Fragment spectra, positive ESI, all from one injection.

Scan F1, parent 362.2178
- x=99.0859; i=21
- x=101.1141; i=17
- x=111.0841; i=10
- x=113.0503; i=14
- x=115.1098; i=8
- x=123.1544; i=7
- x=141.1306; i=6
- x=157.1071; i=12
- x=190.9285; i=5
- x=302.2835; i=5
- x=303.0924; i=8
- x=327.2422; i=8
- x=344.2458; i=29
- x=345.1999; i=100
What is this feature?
Tentative composition C17H32NO7+. This scan alone may not settle the call. Retention 9.6 min.

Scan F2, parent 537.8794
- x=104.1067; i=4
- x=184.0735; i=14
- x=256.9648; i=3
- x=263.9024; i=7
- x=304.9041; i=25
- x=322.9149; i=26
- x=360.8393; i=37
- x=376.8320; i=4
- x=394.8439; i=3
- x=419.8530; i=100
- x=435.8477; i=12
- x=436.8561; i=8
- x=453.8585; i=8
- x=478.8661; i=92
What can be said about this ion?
Reads as inorganic or metal-containing ion. Retention 9.7 min.

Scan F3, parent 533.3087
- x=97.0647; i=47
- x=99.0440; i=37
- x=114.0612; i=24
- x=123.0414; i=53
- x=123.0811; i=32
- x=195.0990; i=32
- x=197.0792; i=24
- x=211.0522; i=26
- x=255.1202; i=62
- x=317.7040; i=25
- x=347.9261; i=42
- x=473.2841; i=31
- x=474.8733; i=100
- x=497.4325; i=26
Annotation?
Tentative composition C30H45O8+. This scan alone may not settle the call. Retention 9.7 min.

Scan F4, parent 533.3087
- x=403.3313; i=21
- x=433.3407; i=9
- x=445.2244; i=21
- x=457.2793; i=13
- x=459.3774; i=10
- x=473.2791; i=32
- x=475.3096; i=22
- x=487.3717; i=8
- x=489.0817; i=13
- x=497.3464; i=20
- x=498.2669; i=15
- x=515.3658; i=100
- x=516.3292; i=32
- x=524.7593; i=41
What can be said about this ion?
Tentative composition C28H46NaO8+. This scan alone may not settle the call. Retention 9.7 min.

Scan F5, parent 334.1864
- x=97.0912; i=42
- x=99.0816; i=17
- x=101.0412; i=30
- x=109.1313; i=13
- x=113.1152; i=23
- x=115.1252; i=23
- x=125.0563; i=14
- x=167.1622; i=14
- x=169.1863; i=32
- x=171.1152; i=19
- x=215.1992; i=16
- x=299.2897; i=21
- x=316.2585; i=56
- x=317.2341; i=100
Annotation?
The ion is C15H28NO7+. This scan alone may not settle the call. Retention 9.7 min.

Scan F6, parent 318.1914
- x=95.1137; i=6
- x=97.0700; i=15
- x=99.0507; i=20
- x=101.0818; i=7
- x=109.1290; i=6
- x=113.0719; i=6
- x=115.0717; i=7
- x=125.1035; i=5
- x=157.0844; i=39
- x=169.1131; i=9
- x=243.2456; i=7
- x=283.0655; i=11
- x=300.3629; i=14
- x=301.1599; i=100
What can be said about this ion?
Tentative composition C15H28NO6+. This scan alone may not settle the call. Much of the strong signal is not assigned to this ion. Retention 9.8 min.

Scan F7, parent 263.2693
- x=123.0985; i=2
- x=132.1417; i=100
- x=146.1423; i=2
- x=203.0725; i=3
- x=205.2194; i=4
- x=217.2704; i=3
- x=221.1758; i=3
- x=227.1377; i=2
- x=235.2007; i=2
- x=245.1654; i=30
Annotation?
Tentative composition C14H35N2O2+. This scan alone may not settle the call. Much of the strong signal is not assigned to this ion. Retention 9.8 min.

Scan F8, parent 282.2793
- x=95.0854; i=8; annotation=C7H11+
- x=97.1011; i=13; annotation=C7H13+
- x=109.1012; i=7; annotation=C8H13+
- x=111.1169; i=10; annotation=C8H15+
- x=114.0915; i=10; annotation=C6H12NO+
- x=121.1013; i=6; annotation=C9H13+
- x=128.1073; i=8; annotation=C7H14NO+
- x=135.1171; i=10; annotation=C10H15+
- x=142.1228; i=6; annotation=C8H16NO+
- x=149.1328; i=10; annotation=C11H17+
- x=163.1485; i=7
- x=247.2425; i=35; annotation=C18H31+ loss of H2O + NH3
- x=265.2531; i=29; annotation=C18H33O+ loss of NH3
- x=282.2797; i=100; annotation=C18H36NO+ precursor
What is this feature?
A weak lead: FA 18:1 amide, C18H35NO, [M+H]+. Retention 9.8 min.

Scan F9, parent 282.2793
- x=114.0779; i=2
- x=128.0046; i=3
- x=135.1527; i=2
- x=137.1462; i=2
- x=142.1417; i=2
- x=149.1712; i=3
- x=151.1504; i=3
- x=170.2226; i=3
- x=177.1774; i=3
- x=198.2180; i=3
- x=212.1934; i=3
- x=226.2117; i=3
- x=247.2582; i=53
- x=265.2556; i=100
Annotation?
The ion is C18H36NO+. This scan alone may not settle the call. Retention 9.8 min.

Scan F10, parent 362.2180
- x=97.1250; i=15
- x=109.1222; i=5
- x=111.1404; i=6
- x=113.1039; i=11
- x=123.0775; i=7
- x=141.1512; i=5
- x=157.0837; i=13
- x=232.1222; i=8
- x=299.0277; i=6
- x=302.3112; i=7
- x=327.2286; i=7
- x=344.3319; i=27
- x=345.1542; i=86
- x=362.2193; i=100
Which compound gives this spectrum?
Tentative composition C17H32NO7+. This scan alone may not settle the call. Retention 9.8 min.

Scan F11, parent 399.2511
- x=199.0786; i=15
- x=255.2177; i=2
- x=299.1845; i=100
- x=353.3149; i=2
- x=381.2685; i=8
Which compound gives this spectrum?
The ion is C18H40O7P+. This scan alone may not settle the call. Retention 9.9 min.

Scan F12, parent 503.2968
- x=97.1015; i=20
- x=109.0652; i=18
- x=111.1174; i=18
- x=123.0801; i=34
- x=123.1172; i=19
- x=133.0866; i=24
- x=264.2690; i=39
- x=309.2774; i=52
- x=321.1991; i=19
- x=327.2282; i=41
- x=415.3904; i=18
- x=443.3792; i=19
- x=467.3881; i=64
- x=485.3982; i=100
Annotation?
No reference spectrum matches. No confident formula. Fragments with one fitting formula: 133.0866 C6H13O3+, 123.1172 C9H15+, 111.1174 C8H15+, 109.0652 C7H9O+, 97.1015 C7H13+. Retention 9.9 min.

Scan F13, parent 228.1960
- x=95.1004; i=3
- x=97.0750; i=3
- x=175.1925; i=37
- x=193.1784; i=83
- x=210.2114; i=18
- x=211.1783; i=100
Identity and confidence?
Tentative composition C13H26NO2+. This scan alone may not settle the call. Much of the strong signal is not assigned to this ion. Retention 9.9 min.

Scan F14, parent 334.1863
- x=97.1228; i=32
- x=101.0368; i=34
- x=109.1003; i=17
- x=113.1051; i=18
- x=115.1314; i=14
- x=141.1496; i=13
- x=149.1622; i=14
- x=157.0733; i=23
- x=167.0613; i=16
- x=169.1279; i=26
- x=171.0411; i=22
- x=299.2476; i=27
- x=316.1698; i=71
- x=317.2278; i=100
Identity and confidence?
Tentative composition C15H28NO7+. This scan alone may not settle the call. Retention 9.9 min.

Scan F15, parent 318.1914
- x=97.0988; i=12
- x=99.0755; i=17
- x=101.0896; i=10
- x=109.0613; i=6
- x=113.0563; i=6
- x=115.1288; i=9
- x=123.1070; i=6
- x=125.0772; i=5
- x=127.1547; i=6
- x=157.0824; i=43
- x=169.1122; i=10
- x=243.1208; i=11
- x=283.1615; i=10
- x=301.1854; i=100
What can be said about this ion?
The ion is C15H28NO6+. This scan alone may not settle the call. Retention 10.0 min.

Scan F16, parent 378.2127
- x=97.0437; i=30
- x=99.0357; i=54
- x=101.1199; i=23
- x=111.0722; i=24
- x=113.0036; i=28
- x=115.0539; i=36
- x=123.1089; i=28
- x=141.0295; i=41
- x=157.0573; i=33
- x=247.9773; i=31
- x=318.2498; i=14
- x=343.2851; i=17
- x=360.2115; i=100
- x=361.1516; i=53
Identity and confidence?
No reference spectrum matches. No confident formula. Fragments with one fitting formula: 141.0295 C5H5N2O3+, 115.0539 C9H7+. Retention 10.0 min.

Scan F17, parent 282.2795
- x=95.0854; i=4; annotation=C7H11+
- x=97.1010; i=6; annotation=C7H13+
- x=109.1012; i=3; annotation=C8H13+
- x=111.1168; i=5; annotation=C8H15+
- x=114.0913; i=5; annotation=C6H12NO+
- x=121.1013; i=3; annotation=C9H13+
- x=128.1072; i=4; annotation=C7H14NO+
- x=135.1170; i=4; annotation=C10H15+
- x=142.1228; i=3; annotation=C8H16NO+
- x=149.1327; i=5; annotation=C11H17+
- x=163.1483; i=3
- x=247.2424; i=21; annotation=C18H31+ loss of H2O + NH3
- x=265.2529; i=23; annotation=C18H33O+ loss of NH3
- x=282.2795; i=100; annotation=C18H36NO+ precursor
Annotation?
A weak lead: FA 18:1 amide, C18H35NO, [M+H]+. Retention 10.0 min.

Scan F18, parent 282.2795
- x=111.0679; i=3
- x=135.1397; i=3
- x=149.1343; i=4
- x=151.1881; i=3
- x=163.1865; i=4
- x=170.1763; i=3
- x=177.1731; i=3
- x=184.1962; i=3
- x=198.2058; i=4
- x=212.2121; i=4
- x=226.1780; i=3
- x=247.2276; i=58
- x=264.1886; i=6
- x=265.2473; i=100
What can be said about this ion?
The ion is C18H36NO+. This scan alone may not settle the call. Retention 10.0 min.

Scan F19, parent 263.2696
- x=95.0855; i=2
- x=104.9924; i=11
- x=109.1011; i=3
- x=123.0805; i=4
- x=123.1171; i=3
- x=132.1385; i=100; annotation=C7H18NO+
- x=137.0964; i=2
- x=149.1331; i=2
- x=203.1065; i=3
- x=217.1587; i=3
- x=245.1176; i=5
- x=245.1538; i=8
- x=245.1902; i=3
- x=245.2268; i=7
Best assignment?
Tentative composition C14H35N2O2+. Retention 10.0 min.

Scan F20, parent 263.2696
- x=132.1013; i=100; annotation=C6H14NO2+
- x=146.1200; i=3
- x=203.1557; i=3
- x=205.2256; i=3
- x=217.1391; i=2
- x=221.2539; i=2
- x=245.1715; i=33
Which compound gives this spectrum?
Tentative composition C14H35N2O2+. This scan alone may not settle the call. Retention 10.0 min.

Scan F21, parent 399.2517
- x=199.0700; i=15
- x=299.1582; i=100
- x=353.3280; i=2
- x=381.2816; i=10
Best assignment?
The ion is C18H40O7P+. This scan alone may not settle the call. Much of the strong signal is not assigned to this ion. Retention 10.1 min.

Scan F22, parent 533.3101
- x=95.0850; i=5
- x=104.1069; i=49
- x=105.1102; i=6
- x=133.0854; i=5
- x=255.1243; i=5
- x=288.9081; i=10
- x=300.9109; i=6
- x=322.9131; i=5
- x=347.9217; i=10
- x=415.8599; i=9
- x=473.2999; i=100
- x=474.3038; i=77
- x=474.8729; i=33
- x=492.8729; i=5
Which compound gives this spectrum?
Tentative composition C28H46NaO8+. This scan alone may not settle the call. Much of the strong signal is not assigned to this ion. Retention 10.1 min.

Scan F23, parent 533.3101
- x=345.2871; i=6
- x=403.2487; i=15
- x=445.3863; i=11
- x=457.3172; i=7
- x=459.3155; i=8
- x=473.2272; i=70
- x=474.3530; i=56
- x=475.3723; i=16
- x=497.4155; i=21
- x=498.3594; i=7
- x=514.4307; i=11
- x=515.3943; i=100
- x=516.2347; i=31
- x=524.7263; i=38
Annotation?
Tentative composition C28H46NaO8+. This scan alone may not settle the call. Much of the strong signal is not assigned to this ion. Retention 10.1 min.

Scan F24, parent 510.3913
- x=104.1069; i=100; annotation=C5H14NO+
- x=124.9999; i=4
- x=184.0736; i=21; annotation=C5H15NO4P+
- x=510.3919; i=57; annotation=C26H57NO6P+ precursor
Best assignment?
Probably LPC O-18:0, C26H56NO6P, as [M+H]+. Retention 10.1 min.

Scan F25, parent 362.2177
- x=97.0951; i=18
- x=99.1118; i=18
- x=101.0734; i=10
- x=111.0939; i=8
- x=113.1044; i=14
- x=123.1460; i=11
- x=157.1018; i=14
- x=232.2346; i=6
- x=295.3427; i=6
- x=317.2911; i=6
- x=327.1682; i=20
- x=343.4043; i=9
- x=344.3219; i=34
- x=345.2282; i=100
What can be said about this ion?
The ion is C17H32NO7+. This scan alone may not settle the call. Retention 10.2 min.

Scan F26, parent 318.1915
- x=95.0853; i=6; annotation=C7H11+
- x=97.0647; i=53; annotation=C6H9O+
- x=99.0439; i=100; annotation=C5H7O2+
- x=101.0597; i=15; annotation=C5H9O2+
- x=109.0649; i=8; annotation=C7H9O+
- x=113.0599; i=13; annotation=C6H9O2+
- x=115.0754; i=33; annotation=C6H11O2+
- x=123.0808; i=9; annotation=C8H11O+
- x=125.0597; i=5; annotation=C7H9O2+
- x=137.0970; i=6; annotation=C9H13O+
- x=141.0917; i=7; annotation=C8H13O2+
- x=157.0860; i=33; annotation=C8H13O3+
- x=276.8180; i=17
- x=294.8305; i=9
Which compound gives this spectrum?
Likely formula C15H24O6 ([M+NH4]+, ion C15H28NO6+). Retention 10.2 min.
Structure candidates for C15H24O6 [M+NH4]+, most likely first: 11% CC=COC1C(C2COC(C)(C)O2)OC2OC(C)(C)OC21; 89% something else

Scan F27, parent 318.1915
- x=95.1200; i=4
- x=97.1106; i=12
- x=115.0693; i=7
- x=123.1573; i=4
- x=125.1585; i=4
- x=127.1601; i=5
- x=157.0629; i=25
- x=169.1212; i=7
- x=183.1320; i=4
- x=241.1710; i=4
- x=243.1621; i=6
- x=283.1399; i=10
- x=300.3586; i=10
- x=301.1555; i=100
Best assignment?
The ion is C15H28NO6+. This scan alone may not settle the call. Much of the strong signal is not assigned to this ion. Retention 10.2 min.

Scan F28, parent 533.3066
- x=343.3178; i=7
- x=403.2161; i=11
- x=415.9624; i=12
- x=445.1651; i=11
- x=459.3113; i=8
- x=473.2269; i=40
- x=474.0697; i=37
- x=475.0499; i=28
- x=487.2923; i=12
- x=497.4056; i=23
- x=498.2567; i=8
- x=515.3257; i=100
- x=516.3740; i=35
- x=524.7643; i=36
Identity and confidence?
Tentative composition C28H46NaO8+. This scan alone may not settle the call. Retention 10.2 min.

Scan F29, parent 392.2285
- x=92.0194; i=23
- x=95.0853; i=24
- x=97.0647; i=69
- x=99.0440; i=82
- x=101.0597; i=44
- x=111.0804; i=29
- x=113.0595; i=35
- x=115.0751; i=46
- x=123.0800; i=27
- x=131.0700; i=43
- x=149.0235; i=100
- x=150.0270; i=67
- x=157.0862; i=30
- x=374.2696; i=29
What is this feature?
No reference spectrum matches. No confident formula. Fragments with one fitting formula: 157.0862 C8H13O3+, 131.0700 C6H11O3+, 113.0595 C6H9O2+, 111.0804 C7H11O+, 101.0597 C5H9O2+, 99.0440 C5H7O2+, 97.0647 C6H9O+, 95.0853 C7H11+. Retention 10.3 min.

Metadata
Organism or sample type: Homo sapiens
Acquired on: LTQ Velos ETD
Sample: method: LC-MS/MS lipidomics positive mode; clinical group: undiagnosed disease network participant (proband or relative); material: blood plasma
Data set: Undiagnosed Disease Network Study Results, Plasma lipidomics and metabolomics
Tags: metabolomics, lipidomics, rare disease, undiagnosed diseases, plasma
